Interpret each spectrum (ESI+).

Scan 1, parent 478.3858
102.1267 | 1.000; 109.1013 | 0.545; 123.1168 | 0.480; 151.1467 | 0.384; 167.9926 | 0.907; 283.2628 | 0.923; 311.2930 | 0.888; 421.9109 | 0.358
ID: Tentative composition C29H52NO4+. RT = 30.6 min.
Peaks:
  102.1267 = C6H16N+
  109.1013 = C8H13+
  123.1168 = C9H15+
  151.1467 = C11H19+
  283.2628 = C18H35O2+
  311.2930 = C20H39O2+

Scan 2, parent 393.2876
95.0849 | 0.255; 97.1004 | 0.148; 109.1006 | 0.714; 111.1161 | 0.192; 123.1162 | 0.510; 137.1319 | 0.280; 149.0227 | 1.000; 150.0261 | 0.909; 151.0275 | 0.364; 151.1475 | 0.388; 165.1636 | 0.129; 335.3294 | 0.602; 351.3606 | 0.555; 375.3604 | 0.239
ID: By mass alone: 165.1636 C12H21+, 151.1475 C11H19+, 137.1319 C10H17+, 123.1162 C9H15+, 111.1161 C8H15+, 109.1006 C8H13+, 97.1004 C7H13+, 95.0849 C7H11+. RT = 30.6 min

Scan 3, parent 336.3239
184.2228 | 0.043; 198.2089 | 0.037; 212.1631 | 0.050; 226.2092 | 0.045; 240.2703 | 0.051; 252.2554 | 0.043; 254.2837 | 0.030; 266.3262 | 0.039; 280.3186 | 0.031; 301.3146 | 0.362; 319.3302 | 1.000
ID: The ion is C22H42NO+. A better scan would help confirm this. Some main peaks are unassigned, so the spectrum may be mixed. RT = 30.8 min

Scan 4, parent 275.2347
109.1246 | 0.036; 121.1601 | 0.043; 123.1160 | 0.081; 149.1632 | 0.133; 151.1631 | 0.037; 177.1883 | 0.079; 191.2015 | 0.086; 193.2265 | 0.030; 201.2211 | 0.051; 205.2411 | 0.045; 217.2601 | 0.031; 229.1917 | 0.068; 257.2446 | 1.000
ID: The ion is C19H31O+. A better scan would help confirm this. Some main peaks are unassigned, so the spectrum may be mixed. RT = 31.1 min

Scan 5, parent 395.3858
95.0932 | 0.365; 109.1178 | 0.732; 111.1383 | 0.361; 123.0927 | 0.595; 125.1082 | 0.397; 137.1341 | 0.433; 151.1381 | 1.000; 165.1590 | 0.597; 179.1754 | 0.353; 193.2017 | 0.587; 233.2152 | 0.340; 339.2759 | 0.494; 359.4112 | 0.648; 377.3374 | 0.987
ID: The ion is C26H51O2+. A better scan would help confirm this. Some main peaks are unassigned, so the spectrum may be mixed. RT = 31.2 min

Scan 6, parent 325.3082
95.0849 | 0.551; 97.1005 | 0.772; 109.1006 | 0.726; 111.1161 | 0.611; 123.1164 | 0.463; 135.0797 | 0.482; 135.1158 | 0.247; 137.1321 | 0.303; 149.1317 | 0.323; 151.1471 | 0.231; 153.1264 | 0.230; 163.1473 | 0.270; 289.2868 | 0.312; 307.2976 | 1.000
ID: Ion C21H41O2+, likely [M+H]+ of C21H40O2; structure open. RT = 31.3 min.
Peaks:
  95.0849 = C7H11+
  97.1005 = C7H13+
  109.1006 = C8H13+
  111.1161 = C8H15+
  123.1164 = C9H15+
  135.1158 = C10H15+
  137.1321 = C10H17+
  149.1317 = C11H17+
  151.1471 = C11H19+
  153.1264 = C10H17O+
  163.1473 = C12H19+
  289.2868 = C21H37+
  307.2976 = C21H39O+

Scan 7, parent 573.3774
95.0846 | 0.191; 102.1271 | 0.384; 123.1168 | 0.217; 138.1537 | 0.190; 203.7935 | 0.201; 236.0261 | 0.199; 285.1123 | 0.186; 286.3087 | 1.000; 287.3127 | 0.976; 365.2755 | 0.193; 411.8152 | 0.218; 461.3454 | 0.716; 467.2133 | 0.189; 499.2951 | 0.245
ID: By mass alone: 123.1168 C9H15+, 102.1271 C6H16N+, 95.0846 C7H11+. RT = 31.4 min

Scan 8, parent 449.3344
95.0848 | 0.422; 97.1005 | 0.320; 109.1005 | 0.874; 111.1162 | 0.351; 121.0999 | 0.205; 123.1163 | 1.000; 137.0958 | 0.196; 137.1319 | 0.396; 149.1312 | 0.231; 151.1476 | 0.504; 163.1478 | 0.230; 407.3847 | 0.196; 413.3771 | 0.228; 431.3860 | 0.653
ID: By mass alone: 163.1478 C12H19+, 151.1476 C11H19+, 149.1312 C11H17+, 137.1319 C10H17+, 137.0958 C9H13O+, 123.1163 C9H15+, 121.0999 C9H13+, 111.1162 C8H15+, 109.1005 C8H13+, 97.1005 C7H13+, 95.0848 C7H11+. RT = 31.5 min

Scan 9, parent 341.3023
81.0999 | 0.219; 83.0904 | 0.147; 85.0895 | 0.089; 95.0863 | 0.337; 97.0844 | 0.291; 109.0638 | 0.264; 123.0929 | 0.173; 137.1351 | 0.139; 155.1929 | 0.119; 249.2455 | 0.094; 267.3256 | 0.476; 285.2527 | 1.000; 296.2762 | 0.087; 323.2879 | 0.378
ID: The ion is C21H41O3+. A better scan would help confirm this. RT = 31.5 min

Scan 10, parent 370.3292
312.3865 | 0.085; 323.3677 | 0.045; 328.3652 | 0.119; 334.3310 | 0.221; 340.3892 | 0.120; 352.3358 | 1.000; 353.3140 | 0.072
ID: Tentative composition C22H44NO3+. A better scan would help confirm this. Some main peaks are unassigned, so the spectrum may be mixed. RT = 31.5 min

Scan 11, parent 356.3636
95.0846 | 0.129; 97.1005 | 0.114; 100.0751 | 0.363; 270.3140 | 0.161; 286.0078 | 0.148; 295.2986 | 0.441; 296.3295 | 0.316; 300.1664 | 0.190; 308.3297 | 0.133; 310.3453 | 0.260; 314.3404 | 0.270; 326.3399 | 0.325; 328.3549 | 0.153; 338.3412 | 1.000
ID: By mass alone: 100.0751 C5H10NO+, 97.1005 C7H13+, 95.0846 C7H11+. RT = 31.7 min

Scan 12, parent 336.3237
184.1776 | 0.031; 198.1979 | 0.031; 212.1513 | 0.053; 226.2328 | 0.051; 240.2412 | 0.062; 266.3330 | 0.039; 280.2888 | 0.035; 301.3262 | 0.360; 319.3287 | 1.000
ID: The ion is C22H42NO+. A better scan would help confirm this. Some main peaks are unassigned, so the spectrum may be mixed. RT = 31.8 min

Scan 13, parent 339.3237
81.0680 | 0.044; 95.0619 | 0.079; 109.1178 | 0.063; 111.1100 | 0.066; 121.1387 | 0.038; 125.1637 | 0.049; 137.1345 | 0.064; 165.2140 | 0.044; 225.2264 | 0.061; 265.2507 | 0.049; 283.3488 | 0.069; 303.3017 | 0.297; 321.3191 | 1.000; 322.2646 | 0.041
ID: Ion C22H43O2+, likely [M+H]+ of C22H42O2; structure open. Some main peaks are unassigned, so the spectrum may be mixed. RT = 32.0 min

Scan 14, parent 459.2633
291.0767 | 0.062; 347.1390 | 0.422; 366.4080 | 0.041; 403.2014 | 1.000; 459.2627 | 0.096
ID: Tentative composition C27H40O4P+. RT = 32.2 min.
Peaks:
  291.0767 = C15H16O4P+
  347.1390 = C19H24O4P+
  403.2014 = C23H32O4P+
  459.2627 = C27H40O4P+ precursor

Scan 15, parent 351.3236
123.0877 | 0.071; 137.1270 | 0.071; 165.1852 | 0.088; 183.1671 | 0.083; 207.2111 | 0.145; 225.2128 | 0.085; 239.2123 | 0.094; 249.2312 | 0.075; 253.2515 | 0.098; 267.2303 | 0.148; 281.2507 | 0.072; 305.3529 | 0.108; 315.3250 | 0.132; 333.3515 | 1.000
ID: The ion is C23H43O2+. A better scan would help confirm this. Some main peaks are unassigned, so the spectrum may be mixed. RT = 32.2 min

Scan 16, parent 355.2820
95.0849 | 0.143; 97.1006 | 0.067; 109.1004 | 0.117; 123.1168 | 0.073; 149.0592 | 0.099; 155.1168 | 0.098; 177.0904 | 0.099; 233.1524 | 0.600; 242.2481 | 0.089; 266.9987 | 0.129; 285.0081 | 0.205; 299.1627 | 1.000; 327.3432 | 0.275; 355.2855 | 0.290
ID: Tentative composition C21H39O4+. This spectrum alone may not be enough to confirm it. RT = 32.3 min

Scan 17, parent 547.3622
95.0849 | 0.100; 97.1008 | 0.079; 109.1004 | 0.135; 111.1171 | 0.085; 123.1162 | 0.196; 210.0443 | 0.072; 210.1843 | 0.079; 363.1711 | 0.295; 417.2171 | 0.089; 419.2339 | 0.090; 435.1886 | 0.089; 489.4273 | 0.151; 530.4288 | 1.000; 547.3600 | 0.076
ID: By mass alone: 123.1162 C9H15+, 109.1004 C8H13+, 97.1008 C7H13+, 95.0849 C7H11+. RT = 32.5 min

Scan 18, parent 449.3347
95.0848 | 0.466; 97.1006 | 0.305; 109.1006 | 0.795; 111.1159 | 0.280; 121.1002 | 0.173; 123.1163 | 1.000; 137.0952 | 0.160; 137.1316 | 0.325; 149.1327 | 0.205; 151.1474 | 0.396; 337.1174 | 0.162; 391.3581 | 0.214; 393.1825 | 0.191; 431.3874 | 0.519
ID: By mass alone: 151.1474 C11H19+, 137.1316 C10H17+, 137.0952 C9H13O+, 123.1163 C9H15+, 121.1002 C9H13+, 111.1159 C8H15+, 109.1006 C8H13+, 97.1006 C7H13+, 95.0848 C7H11+. RT = 32.5 min

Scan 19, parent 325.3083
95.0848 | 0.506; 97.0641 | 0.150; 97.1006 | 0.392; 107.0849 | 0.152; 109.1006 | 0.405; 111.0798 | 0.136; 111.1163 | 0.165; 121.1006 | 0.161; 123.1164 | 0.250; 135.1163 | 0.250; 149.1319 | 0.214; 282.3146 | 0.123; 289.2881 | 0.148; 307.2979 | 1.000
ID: Ion C21H41O2+, likely [M+H]+ of C21H40O2; structure open. Likely class: Fatty Acyls. RT = 32.5 min.
Peaks:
  95.0848 = C7H11+
  97.0641 = C6H9O+
  97.1006 = C7H13+
  107.0849 = C8H11+
  109.1006 = C8H13+
  111.0798 = C7H11O+
  111.1163 = C8H15+
  121.1006 = C9H13+
  123.1164 = C9H15+
  135.1163 = C10H15+
  149.1319 = C11H17+
  289.2881 = C21H37+
  307.2979 = C21H39O+

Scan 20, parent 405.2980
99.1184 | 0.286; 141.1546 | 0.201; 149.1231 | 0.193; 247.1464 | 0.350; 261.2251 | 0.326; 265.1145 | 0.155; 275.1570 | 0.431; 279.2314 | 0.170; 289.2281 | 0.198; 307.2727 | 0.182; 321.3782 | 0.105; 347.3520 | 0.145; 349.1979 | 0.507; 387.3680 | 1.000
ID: Tentative composition C25H41O4+. A better scan would help confirm this. Some main peaks are unassigned, so the spectrum may be mixed. RT = 32.8 min

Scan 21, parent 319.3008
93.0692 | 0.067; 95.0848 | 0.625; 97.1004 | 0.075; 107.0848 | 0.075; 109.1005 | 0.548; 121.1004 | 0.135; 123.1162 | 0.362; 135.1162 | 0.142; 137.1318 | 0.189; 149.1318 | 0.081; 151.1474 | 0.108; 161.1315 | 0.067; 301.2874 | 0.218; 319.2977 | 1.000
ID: By mass alone: 151.1474 C11H19+, 149.1318 C11H17+, 137.1318 C10H17+, 135.1162 C10H15+, 123.1162 C9H15+, 121.1004 C9H13+, 109.1005 C8H13+, 107.0848 C8H11+, 97.1004 C7H13+, 95.0848 C7H11+, 93.0692 C7H9+. RT = 32.9 min

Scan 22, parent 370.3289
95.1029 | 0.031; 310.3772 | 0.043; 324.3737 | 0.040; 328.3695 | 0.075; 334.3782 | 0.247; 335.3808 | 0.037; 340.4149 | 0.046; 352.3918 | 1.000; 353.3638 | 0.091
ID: Tentative composition C22H44NO3+. A better scan would help confirm this. Some main peaks are unassigned, so the spectrum may be mixed. RT = 33.1 min

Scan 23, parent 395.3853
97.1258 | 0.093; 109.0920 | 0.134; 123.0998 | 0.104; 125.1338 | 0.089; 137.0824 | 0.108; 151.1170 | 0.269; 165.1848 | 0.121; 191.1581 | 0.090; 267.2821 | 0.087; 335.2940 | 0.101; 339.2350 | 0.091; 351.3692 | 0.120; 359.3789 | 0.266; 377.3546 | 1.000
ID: The ion is C26H51O2+. A better scan would help confirm this. Some main peaks are unassigned, so the spectrum may be mixed. RT = 33.4 min

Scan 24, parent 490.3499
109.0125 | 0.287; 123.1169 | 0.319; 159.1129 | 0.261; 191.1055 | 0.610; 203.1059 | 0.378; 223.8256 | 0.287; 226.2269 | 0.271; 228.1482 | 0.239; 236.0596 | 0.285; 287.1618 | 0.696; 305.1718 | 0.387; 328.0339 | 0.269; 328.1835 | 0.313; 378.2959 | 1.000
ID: Tentative composition C29H48NO5+. RT = 33.4 min

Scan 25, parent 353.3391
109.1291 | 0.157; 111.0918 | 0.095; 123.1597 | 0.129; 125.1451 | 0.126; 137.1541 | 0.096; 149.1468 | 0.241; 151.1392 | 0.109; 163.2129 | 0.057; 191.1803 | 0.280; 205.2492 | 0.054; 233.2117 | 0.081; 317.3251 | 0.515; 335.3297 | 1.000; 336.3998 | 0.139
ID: Tentative composition C23H45O2+. RT = 33.7 min

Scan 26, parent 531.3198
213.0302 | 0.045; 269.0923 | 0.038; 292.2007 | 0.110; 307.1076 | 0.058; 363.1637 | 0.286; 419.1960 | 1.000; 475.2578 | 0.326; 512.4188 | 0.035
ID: Tentative composition C31H48O5P+. RT = 33.7 min.
Peaks:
  213.0302 = C9H10O4P+
  307.1076 = C16H20O4P+
  419.1960 = C23H32O5P+
  475.2578 = C27H40O5P+

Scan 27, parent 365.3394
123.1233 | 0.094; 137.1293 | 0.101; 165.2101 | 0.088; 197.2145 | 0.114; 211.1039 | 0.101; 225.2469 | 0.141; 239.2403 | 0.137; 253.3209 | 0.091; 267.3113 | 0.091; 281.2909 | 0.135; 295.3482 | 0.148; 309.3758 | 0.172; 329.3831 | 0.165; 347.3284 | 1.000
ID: Ion C24H45O2+, likely [M+H]+ of C24H44O2; structure open. RT = 33.8 min

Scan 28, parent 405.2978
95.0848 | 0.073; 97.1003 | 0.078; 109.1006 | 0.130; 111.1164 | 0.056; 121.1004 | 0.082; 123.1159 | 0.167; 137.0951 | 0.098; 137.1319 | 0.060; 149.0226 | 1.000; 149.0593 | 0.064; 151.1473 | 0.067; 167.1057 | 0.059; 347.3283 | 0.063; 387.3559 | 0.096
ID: Ion C25H41O4+, likely [M+H]+ of C25H40O4; structure open. RT = 33.8 min.
Peaks:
  95.0848 = C7H11+
  97.1003 = C7H13+
  109.1006 = C8H13+
  111.1164 = C8H15+
  121.1004 = C9H13+
  123.1159 = C9H15+
  137.0951 = C9H13O+
  137.1319 = C10H17+
  149.0226 = C8H5O3+
  149.0593 = C9H9O2+
  151.1473 = C11H19+
  167.1057 = C10H15O2+

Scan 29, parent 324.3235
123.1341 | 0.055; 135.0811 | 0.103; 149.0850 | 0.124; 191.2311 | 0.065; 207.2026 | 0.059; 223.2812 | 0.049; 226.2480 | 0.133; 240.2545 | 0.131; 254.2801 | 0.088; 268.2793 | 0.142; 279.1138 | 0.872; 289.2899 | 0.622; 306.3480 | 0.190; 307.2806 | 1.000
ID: Tentative composition C21H42NO+. A better scan would help confirm this. RT = 33.8 min

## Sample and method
Sample origin: Homo sapiens
Instrument: LTQ Orbitrap Velos
Time: 12 h
Material: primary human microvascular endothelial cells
Treatment: mock infection
Method: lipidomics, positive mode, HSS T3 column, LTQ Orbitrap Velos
Extract: MPLEx chloroform phase (lipids)
Project: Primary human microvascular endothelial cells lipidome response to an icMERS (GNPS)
Tags: omics, lipidomics, MERS-CoV
Repository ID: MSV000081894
